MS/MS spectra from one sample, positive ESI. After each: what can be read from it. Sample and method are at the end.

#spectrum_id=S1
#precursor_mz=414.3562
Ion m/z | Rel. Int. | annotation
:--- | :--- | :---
414.3572 | 1.00 | C24H48NO4+ precursor
354.2248 | 0.12 | 
224.0910 | 0.06 | 
224.0552 | 0.06 | 
223.0824 | 0.04 | 
223.0209 | 0.10 | 
222.0751 | 0.10 | 
191.1793 | 0.06 | 
144.1009 | 0.03 | C7H14NO2+
121.1016 | 0.04 | 
109.1012 | 0.04 | C8H13+
95.0857 | 0.09 | C7H11+
91.0537 | 0.08 | C7H7+
85.0280 | 0.48 | C4H5O2+
Assignment: Composition C24H48NO4+; not identified further. Class: Fatty Acyls. This scan alone may not settle the call. Confidence 0.96. It comes off at 11.8 min.

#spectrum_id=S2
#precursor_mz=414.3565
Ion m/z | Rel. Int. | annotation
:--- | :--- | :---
414.3574 | 1.00 | C24H48NO4+ precursor
354.2248 | 0.11 | 
224.0911 | 0.05 | 
224.0549 | 0.05 | 
223.0212 | 0.09 | 
222.1114 | 0.04 | 
222.0747 | 0.08 | 
191.1786 | 0.05 | 
144.1007 | 0.04 | C7H14NO2+
135.1157 | 0.05 | 
121.1004 | 0.04 | 
109.1004 | 0.06 | C8H13+
95.0850 | 0.09 | C7H11+
91.0537 | 0.04 | C7H7+
85.0280 | 0.49 | C4H5O2+
Assignment: Composition C24H48NO4+; not identified further. Class: Fatty Acyls. This scan alone may not settle the call. Confidence 0.96. It comes off at 11.9 min.

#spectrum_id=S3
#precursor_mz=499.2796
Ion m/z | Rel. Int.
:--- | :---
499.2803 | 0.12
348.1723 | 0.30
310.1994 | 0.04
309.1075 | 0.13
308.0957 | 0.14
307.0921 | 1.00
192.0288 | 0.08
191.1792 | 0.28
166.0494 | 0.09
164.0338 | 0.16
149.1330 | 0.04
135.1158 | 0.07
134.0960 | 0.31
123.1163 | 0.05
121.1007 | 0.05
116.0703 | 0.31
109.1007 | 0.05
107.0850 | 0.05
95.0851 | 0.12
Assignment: By mass alone: 134.0960 C9H12N+, 116.0703 C5H10NO2+, 109.1007 C8H13+, 107.0850 C8H11+, 95.0851 C7H11+. Ranked ion formulas (unconfirmed): C28H39N2O6+, score 0.31. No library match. It comes off at 11.8 min.

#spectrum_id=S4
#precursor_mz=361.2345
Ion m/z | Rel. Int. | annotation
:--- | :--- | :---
361.2352 | 0.05 | C22H33O4+ precursor
359.2232 | 0.08 | 
343.2250 | 0.07 | C22H31O3+ loss of H2O
342.2133 | 0.03 | 
341.2104 | 0.07 | 
211.0947 | 0.04 | 
197.0799 | 0.11 | C10H13O4+ loss of C12H20
192.1818 | 0.08 | 
191.1786 | 0.44 | 
183.0652 | 0.05 | C9H11O4+ loss of C13H22
171.0591 | 0.04 | 
170.0559 | 0.52 | 
169.0488 | 1.00 | C8H9O4+ loss of C14H24
168.0421 | 0.04 | 
167.0712 | 0.03 | 
163.1479 | 0.02 | 
155.0331 | 0.15 | C7H7O4+
153.0541 | 0.02 | 
149.1327 | 0.02 | 
141.0538 | 0.11 | C7H9O3+
135.1162 | 0.10 | 
123.0431 | 0.06 | C7H7O2+
121.1005 | 0.08 | 
119.0847 | 0.03 | 
109.1007 | 0.11 | C8H13+
107.0859 | 0.04 | 
95.0850 | 0.16 | C7H11+
93.0697 | 0.03 | 
Assignment: Likely formula C22H32O4 ([M+H]+, ion C22H33O4+). Confidence 0.77. It comes off at 12.2 min.

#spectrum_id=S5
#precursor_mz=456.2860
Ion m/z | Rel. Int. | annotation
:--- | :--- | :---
456.2871 | 0.68 | C25H43ClNO4+ precursor
440.2744 | 0.17 | 
439.2796 | 0.17 | 
438.2763 | 0.55 | C25H41ClNO3+ loss of H2O
426.2583 | 0.16 | 
425.2649 | 0.12 | 
424.2610 | 0.55 | C24H39ClNO3+ loss of CH4O
408.2483 | 0.31 | 
407.2532 | 0.27 | 
406.2498 | 0.96 | C24H37ClNO2+ loss of CH6O2
230.1110 | 0.13 | 
228.1143 | 0.42 | C12H19ClNO+
213.0850 | 0.28 | 
212.0922 | 0.12 | 
211.0879 | 0.98 | C12H16ClO+
210.1043 | 0.20 | C12H17ClN+
192.1379 | 0.30 | C12H18NO+
191.1786 | 0.13 | 
176.1149 | 0.15 | 
175.1109 | 1.00 | C12H15O+
157.1003 | 0.38 | C12H13+
147.1165 | 0.33 | C11H15+
133.1006 | 0.11 | C10H13+
119.0849 | 0.15 | C9H11+
109.0644 | 0.11 | C7H9O+
105.0692 | 0.25 | C8H9+
95.0850 | 0.37 | C7H11+
70.0647 | 0.31 | C4H8N+
Assignment: Tentative composition C25H43ClNO4+. Confidence 0.54. It comes off at 12.3 min.

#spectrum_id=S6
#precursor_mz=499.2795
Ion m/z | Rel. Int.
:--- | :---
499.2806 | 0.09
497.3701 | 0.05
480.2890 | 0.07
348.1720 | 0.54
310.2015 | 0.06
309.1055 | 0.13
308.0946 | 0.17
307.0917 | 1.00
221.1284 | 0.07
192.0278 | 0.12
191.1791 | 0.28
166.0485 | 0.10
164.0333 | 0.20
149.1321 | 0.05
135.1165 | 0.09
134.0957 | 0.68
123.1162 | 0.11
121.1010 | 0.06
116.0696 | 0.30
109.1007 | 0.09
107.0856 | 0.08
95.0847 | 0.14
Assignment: By mass alone: 149.1321 C11H17+, 116.0696 C5H10NO2+, 109.1007 C8H13+, 107.0856 C8H11+. Ranked ion formulas (unconfirmed): C28H39N2O6+, score 0.18. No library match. It comes off at 11.8 min.

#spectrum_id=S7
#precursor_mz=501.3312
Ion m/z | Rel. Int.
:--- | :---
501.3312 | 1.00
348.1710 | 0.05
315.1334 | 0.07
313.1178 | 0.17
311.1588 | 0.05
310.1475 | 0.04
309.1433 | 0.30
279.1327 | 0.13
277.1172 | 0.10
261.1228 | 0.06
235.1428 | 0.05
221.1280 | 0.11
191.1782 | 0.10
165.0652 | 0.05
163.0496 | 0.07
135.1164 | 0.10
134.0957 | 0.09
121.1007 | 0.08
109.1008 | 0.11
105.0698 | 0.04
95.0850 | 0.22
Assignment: By mass alone: 109.1008 C8H13+, 105.0698 C8H9+. No formula scored well. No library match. It comes off at 12.2 min.

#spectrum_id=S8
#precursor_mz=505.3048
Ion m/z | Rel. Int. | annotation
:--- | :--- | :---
505.3052 | 1.00 | C31H41N2O4+ precursor
503.3368 | 0.05 | 
502.3352 | 0.15 | 
316.1343 | 0.04 | 
315.1324 | 0.24 | C17H19N2O4+ loss of C14H22
314.1212 | 0.10 | 
313.1171 | 0.60 | C17H17N2O4+ loss of C14H24
224.0793 | 0.08 | 
191.1781 | 0.17 | 
149.1309 | 0.04 | 
135.1156 | 0.10 | 
134.0953 | 0.08 | C9H12N+
121.1009 | 0.06 | 
109.1001 | 0.10 | C8H13+
107.0845 | 0.04 | C8H11+
105.0692 | 0.11 | C8H9+
96.0886 | 0.04 | 
95.0849 | 0.20 | C7H11+
Assignment: Tentative composition C31H41N2O4+. Confidence 0.51. It comes off at 12.2 min.

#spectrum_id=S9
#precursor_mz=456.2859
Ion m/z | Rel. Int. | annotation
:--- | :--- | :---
456.2874 | 0.75 | C25H43ClNO4+ precursor
440.2746 | 0.22 | 
439.2804 | 0.19 | 
438.2773 | 0.61 | C25H41ClNO3+ loss of H2O
426.2590 | 0.17 | 
425.2651 | 0.12 | 
424.2616 | 0.59 | C24H39ClNO3+ loss of CH4O
408.2486 | 0.27 | 
407.2542 | 0.23 | 
406.2510 | 1.00 | C24H37ClNO2+ loss of CH6O2
230.1119 | 0.10 | 
228.1142 | 0.33 | C12H19ClNO+
213.0852 | 0.24 | 
212.0944 | 0.09 | 
211.0880 | 0.82 | C12H16ClO+
210.1044 | 0.16 | C12H17ClN+
192.1379 | 0.24 | C12H18NO+
191.1796 | 0.17 | 
175.1113 | 0.79 | C12H15O+
157.1007 | 0.38 | C12H13+
147.1166 | 0.25 | C11H15+
133.1001 | 0.12 | C10H13+
119.0848 | 0.13 | C9H11+
112.0867 | 0.10 | 
109.1010 | 0.11 | C8H13+
105.0698 | 0.20 | C8H9+
95.0854 | 0.32 | C7H11+
70.0648 | 0.20 | C4H8N+
Assignment: Tentative composition C25H43ClNO4+. Confidence 0.54. It comes off at 12.2 min.

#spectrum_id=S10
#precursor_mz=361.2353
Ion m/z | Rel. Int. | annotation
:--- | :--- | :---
361.2346 | 0.03 | C22H33O4+ precursor
359.2226 | 0.07 | 
343.2258 | 0.07 | C22H31O3+ loss of H2O
342.2148 | 0.02 | 
341.2109 | 0.09 | 
211.0967 | 0.04 | 
197.0798 | 0.12 | C10H13O4+ loss of C12H20
192.1830 | 0.06 | 
191.1791 | 0.39 | 
189.1630 | 0.02 | 
183.0651 | 0.05 | C9H11O4+ loss of C13H22
171.0599 | 0.05 | 
170.0561 | 0.45 | 
169.0490 | 1.00 | C8H9O4+ loss of C14H24
168.0416 | 0.04 | 
155.0333 | 0.14 | C7H7O4+
154.0253 | 0.03 | 
153.0538 | 0.02 | 
149.1314 | 0.04 | 
141.0539 | 0.11 | C7H9O3+
135.1162 | 0.09 | 
123.1166 | 0.02 | 
123.0436 | 0.07 | C7H7O2+
121.1005 | 0.06 | 
109.1007 | 0.09 | C8H13+
107.0854 | 0.02 | 
95.0851 | 0.17 | C7H11+
93.0692 | 0.02 | 
Assignment: Likely formula C22H32O4 ([M+H]+, ion C22H33O4+). Confidence 0.77. It comes off at 12.2 min.

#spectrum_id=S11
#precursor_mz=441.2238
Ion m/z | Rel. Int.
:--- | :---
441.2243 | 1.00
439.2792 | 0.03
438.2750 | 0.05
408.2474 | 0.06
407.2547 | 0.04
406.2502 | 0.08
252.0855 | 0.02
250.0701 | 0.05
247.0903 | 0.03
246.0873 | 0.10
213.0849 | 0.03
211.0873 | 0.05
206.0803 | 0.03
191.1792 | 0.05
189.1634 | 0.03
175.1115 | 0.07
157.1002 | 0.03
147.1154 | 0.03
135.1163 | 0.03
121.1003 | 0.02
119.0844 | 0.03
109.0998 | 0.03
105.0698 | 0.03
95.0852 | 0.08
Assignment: By mass alone: 105.0698 C8H9+, 95.0852 C7H11+. No formula scored well. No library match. It comes off at 12.3 min.

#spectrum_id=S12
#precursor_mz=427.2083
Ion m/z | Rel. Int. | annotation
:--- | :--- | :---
427.2085 | 1.00 | C23H32NaO6+ precursor
425.2292 | 0.05 | 
408.3106 | 0.07 | 
390.3002 | 0.06 | 
238.0700 | 0.10 | 
237.0362 | 0.37 | C9H10NaO6+ loss of C14H22
191.1794 | 0.10 | 
121.1005 | 0.07 | 
109.1011 | 0.06 | C8H13+
107.0853 | 0.05 | C8H11+
99.0441 | 0.05 | C5H7O2+
95.0855 | 0.10 | C7H11+
85.0282 | 0.08 | C4H5O2+
Assignment: Tentative composition C23H32NaO6+. Another ion of the same compound would help confirm this. Confidence 0.56. It comes off at 12.3 min.

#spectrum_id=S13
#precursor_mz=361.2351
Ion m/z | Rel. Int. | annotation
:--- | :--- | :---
361.2333 | 0.03 | C22H33O4+ precursor
359.2235 | 0.09 | 
343.2258 | 0.07 | C22H31O3+ loss of H2O
342.2132 | 0.04 | 
341.2101 | 0.12 | 
211.0963 | 0.03 | 
197.0800 | 0.11 | C10H13O4+ loss of C12H20
192.1821 | 0.07 | 
191.1786 | 0.49 | 
183.0650 | 0.04 | C9H11O4+ loss of C13H22
171.0594 | 0.05 | 
170.0559 | 0.48 | 
169.0489 | 1.00 | C8H9O4+ loss of C14H24
168.0407 | 0.05 | 
163.1470 | 0.03 | 
155.0331 | 0.15 | C7H7O4+
149.1312 | 0.03 | 
141.0541 | 0.12 | C7H9O3+
135.1164 | 0.10 | 
123.1168 | 0.03 | 
123.0436 | 0.07 | C7H7O2+
121.1007 | 0.06 | 
119.0856 | 0.03 | 
109.1006 | 0.13 | C8H13+
107.0851 | 0.03 | 
95.0849 | 0.17 | C7H11+
93.0691 | 0.03 | 
81.0697 | 0.04 | 
Assignment: Likely formula C22H32O4 ([M+H]+, ion C22H33O4+). Confidence 0.77. It comes off at 12.3 min.

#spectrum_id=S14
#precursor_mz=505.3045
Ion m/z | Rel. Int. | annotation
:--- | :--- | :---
505.3054 | 1.00 | C31H41N2O4+ precursor
503.3394 | 0.04 | 
502.3347 | 0.12 | 
316.1357 | 0.05 | 
315.1331 | 0.27 | C17H19N2O4+ loss of C14H22
314.1214 | 0.12 | 
313.1175 | 0.63 | C17H17N2O4+ loss of C14H24
310.1469 | 0.03 | 
224.0791 | 0.04 | 
191.1781 | 0.13 | 
135.1165 | 0.07 | 
134.0958 | 0.04 | C9H12N+
121.1009 | 0.04 | 
109.1005 | 0.07 | C8H13+
107.0851 | 0.04 | C8H11+
105.0694 | 0.14 | C8H9+
95.0850 | 0.17 | C7H11+
Assignment: Tentative composition C31H41N2O4+. Confidence 0.51. It comes off at 12.2 min.

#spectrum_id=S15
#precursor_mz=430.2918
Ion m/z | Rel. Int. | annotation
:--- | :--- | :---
430.2928 | 1.00 | C24H41NNaO4+ precursor
428.3733 | 0.05 | 
428.2107 | 0.12 | 
427.2069 | 0.06 | 
333.2395 | 0.04 | 
240.0493 | 0.09 | 
238.1433 | 0.05 | C13H20NO3+ loss of C11H21NaO
237.0373 | 0.08 | 
191.1790 | 0.11 | 
164.0332 | 0.06 | C8H6NO3+
135.1165 | 0.06 | 
121.1011 | 0.05 | 
109.1008 | 0.08 | C8H13+
107.0848 | 0.05 | C8H11+
95.0849 | 0.12 | C7H11+
Assignment: Likely formula C24H41NO4 ([M+Na]+, ion C24H41NNaO4+). Another ion of the same compound would help confirm this. Confidence 0.78. It comes off at 12.2 min.

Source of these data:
Organism: Dactylospongia (sponge)
Study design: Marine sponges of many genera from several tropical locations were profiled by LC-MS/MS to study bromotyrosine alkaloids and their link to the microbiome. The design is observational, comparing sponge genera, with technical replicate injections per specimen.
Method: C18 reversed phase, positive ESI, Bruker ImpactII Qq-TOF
Setting: Solomon Islands
Material: frozen sponge tissue
Extract: dichloromethane-methanol (1:1)
Study: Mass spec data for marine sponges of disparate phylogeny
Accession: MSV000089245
